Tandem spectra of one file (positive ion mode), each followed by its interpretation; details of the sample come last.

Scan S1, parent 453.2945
81.0699:16 [C6H9+],
95.0857:17 [C7H11+],
107.0856:15 [C8H11+],
109.1013:18 [C8H13+],
119.0854:12 [C9H11+],
128.0318:14,
135.1168:18 [C10H15+],
147.1171:13 [C11H15+],
159.1174:14 [C12H15+],
215.1796:15 [C16H23+],
261.1836:13,
339.2690:15 [C24H35O+],
366.2609:18,
371.2946:84 [C25H39O2+],
372.2980:13,
403.2664:21,
435.2918:52,
453.2941:100 [C27H42NaO4+ precursor]
Tentative composition C27H42NaO4+. Another ion of the same compound would help confirm this. Confidence 0.52. RT 262 s.

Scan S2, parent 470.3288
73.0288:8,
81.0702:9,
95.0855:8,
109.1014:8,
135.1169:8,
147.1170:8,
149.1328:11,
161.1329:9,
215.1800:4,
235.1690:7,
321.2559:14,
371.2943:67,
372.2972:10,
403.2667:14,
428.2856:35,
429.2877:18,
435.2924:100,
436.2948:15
Precursor loses H2O + NH3 to 435.2924. Low-mass fragments fit 161.1329 C12H17+, 149.1328 C11H17+, 147.1170 C11H15+, 135.1169 C10H15+, 109.1014 C8H13+, 95.0855 C7H11+, 81.0702 C6H9+, 73.0288 C3H5O2+. No confident formula. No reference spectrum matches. RT 263 s.

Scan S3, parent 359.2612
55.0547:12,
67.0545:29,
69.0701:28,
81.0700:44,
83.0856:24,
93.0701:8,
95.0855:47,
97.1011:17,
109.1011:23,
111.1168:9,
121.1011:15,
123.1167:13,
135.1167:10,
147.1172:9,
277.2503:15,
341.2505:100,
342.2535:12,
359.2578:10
Precursor loses H2O to 341.2505. Ranked ion formulas (unconfirmed): C20H39O3S+ 0.52. Under C20H39O3S+: main product ions: 341.2505 C20H37O2S+, 147.1172 C11H15+, 135.1167 C10H15+, 123.1167 C9H15+, 121.1011 C9H13+, 111.1168 C8H15+, 109.1011 C8H13+, 97.1011 C7H13+, 95.0855 C7H11+, 93.0701 C7H9+, 83.0856 C6H11+, 81.0700 C6H9+, 69.0701 C5H9+, 67.0545 C5H7+, 55.0547 C4H7+. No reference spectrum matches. RT 263 s.

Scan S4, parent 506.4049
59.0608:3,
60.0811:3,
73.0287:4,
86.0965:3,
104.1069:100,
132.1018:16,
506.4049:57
Low-mass fragments fit 104.1069 C5H14NO+. Possible markers: 104.1069 (choline). Ranked ion formulas (unconfirmed): C27H56NO7+ 0.75. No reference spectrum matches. RT 266 s.

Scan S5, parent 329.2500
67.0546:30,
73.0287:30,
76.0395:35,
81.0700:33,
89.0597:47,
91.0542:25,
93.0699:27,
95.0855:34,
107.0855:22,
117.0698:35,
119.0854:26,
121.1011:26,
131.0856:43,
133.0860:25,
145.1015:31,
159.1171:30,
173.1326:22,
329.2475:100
Low-mass fragments fit 121.1011 C9H13+, 119.0854 C9H11+, 117.0698 C9H9+, 107.0855 C8H11+, 95.0855 C7H11+, 93.0699 C7H9+, 91.0542 C7H7+, 89.0597 C4H9O2+, 81.0700 C6H9+, 76.0395 C2H6NO2+, 73.0287 C3H5O2+, 67.0546 C5H7+. Possible markers: 91.0542 (benzyl or tropylium), 89.0597 (polyethylene glycol unit). No confident formula. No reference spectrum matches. RT 268 s.

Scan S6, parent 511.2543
107.0854:13 [C8H11+],
145.1011:41 [C11H13+],
147.1167:13 [C11H15+],
149.1324:18 [C11H17+],
161.1323:13 [C12H17+],
199.1479:19 [C15H19+],
201.1636:15 [C15H21+],
213.1636:15 [C16H21+],
215.1794:19 [C16H23+],
309.2567:100 [C23H33+],
337.2519:30 [C24H33O+],
341.2295:19 [C23H33S+],
355.2631:85 [C24H35O2+],
369.2247:13 [C24H33OS+],
387.2350:34 [C24H35O2S+],
447.2384:53 [C26H39O2S2+],
475.2331:24 [C27H39O3S2+],
493.2436:16 [C27H41O4S2+]
Tentative composition C27H43O5S2+. Another ion of the same compound would help confirm this. Confidence 0.79. RT 268 s.

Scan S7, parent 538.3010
110.0098:5,
132.0477:100,
166.0354:14 [C4H8NO6+],
215.1795:3,
281.2945:6,
282.2782:21 [C18H36NO+],
283.2833:5,
299.3058:3,
311.2733:2,
341.2304:10,
343.2473:5,
474.2921:2,
476.3025:4,
502.2835:3,
538.3062:4 [C25H48NO9S+ precursor]
Tentative composition C25H48NO9S+. This scan alone may not settle the call. Confidence 0.84. RT 269 s.

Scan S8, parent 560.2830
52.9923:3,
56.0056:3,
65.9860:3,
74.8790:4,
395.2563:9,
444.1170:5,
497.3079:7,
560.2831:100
Tentative composition C25H47NNaO9S+. Another ion of the same compound would help confirm this. RT 269 s.

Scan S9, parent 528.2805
145.1011:20 [C11H13+],
149.1325:9 [C11H17+],
199.1480:11 [C15H19+],
215.1797:12 [C16H23+],
309.2568:83 [C23H33+],
310.2603:9,
337.2521:26 [C24H33O+],
341.2298:16 [C23H33S+],
355.2632:100 [C24H35O2+],
356.2671:12,
369.2243:12 [C24H33OS+],
387.2352:32 [C24H35O2S+],
447.2385:64 [C26H39O2S2+],
448.2410:9,
457.2231:9 [C27H37O2S2+],
475.2333:47 [C27H39O3S2+],
476.2362:8,
493.2440:29 [C27H41O4S2+]
C27H46NO5S2+; most likely C27H42O5S2 as [M+NH4]+. No structure assigned. Confidence 0.85. RT 270 s.
Chance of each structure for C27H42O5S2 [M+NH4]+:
- CC(CCC(=O)O)C1CCC2C3CCC4CC(SSCCC(=O)O)CCC4(C)C3CC(=O)C12C (in silico) 15%
- something else 85%

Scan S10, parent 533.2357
59.0607:2,
69.0698:2 [C5H9+],
73.0284:2 [C3H5O2+],
80.9478:1,
81.0696:2 [C6H9+],
93.0570:2,
95.0853:2 [C7H11+],
101.0711:2,
139.0063:2 [C3H7O4S+],
161.1323:2 [C12H17+],
277.2689:1,
357.2762:2 [C22H38NaO2+],
395.2563:13,
413.7902:2,
461.2126:2,
484.0273:2,
511.2673:2,
533.2346:100 [C27H42NaO5S2+ precursor]
C27H42NaO5S2+; most likely C27H42O5S2 as [M+Na]+. No structure assigned. Another ion of the same compound would help confirm this. Confidence 0.79. RT 270 s.

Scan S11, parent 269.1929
55.0547:14 [C4H7+],
57.0703:10 [C4H9+],
67.0546:16 [C5H7+],
69.0702:17 [C5H9+],
79.0544:21 [C6H7+],
81.0700:24 [C6H9+],
83.0856:37 [C6H11+],
93.0699:17 [C7H9+],
95.0855:22 [C7H11+],
97.1012:15 [C7H13+],
109.1012:15 [C8H13+],
113.0419:21 [C6H9S+],
121.1011:44 [C9H13+],
129.0368:15 [C6H9OS+],
131.0525:14 [C6H11OS+],
135.1168:21 [C10H15+],
219.2109:19 [C16H27+],
269.1929:100 [C16H29OS+ precursor]
Tentative composition C16H29OS+. Confidence 0.59. RT 271 s.

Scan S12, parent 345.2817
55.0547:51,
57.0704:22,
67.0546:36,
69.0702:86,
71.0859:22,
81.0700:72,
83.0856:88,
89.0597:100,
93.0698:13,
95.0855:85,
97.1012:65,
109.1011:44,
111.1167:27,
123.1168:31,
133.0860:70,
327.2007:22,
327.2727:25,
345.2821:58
Tentative composition C19H38NO4+. The selected precursor is its M+1 isotope peak. Confidence 0.70. RT 274 s.

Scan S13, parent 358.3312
57.0704:65 [C4H9+],
69.0702:70 [C5H9+],
71.0858:60 [C5H11+],
81.0700:53 [C6H9+],
83.0856:95 [C6H11+],
95.0855:65 [C7H11+],
97.1011:94 [C7H13+],
109.1011:48 [C8H13+],
111.1167:81 [C8H15+],
123.1167:49 [C9H15+],
125.1325:42 [C9H17+],
165.1270:32 [C11H17O+],
179.1431:35 [C12H19O+],
217.1958:32,
235.2055:45,
273.2572:61 [C20H33+],
291.2677:100 [C20H35O+],
309.2786:59 [C20H37O2+]
Tentative composition C21H44NO3+. Confidence 0.79. RT 275 s.

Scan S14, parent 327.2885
57.0703:11 [C4H9+],
69.0702:16 [C5H9+],
71.0858:9 [C5H11+],
73.0286:22 [C3H5O2+],
80.9479:6,
81.0700:9 [C6H9+],
83.0856:20 [C6H11+],
87.0442:6 [C4H7O2+],
89.0597:100,
95.0855:11 [C7H11+],
97.1011:14 [C7H13+],
109.1012:8 [C8H13+],
111.1167:10 [C8H15+],
123.1165:10 [C9H15+],
133.0858:49,
177.1118:10,
273.2569:7 [C20H33+],
283.1739:14
A weak lead: FA 20:1;O, C20H38O3, [M+H]+. Confidence 0.53. RT 276 s.

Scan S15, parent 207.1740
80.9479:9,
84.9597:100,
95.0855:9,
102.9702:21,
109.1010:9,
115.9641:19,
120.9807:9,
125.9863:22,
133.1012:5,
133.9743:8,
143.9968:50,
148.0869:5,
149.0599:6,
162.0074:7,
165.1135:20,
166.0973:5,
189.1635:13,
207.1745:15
Composition C14H23O+; not identified further. This scan alone may not settle the call. Much of the strong signal is not assigned to this ion. RT 276 s.

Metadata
Source given for the study: environmental samples
MS platform: Q Exactive
Preparation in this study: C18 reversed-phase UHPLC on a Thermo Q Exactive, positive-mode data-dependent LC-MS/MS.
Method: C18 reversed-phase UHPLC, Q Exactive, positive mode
Title: EMP 500 Metabolomics
Accession: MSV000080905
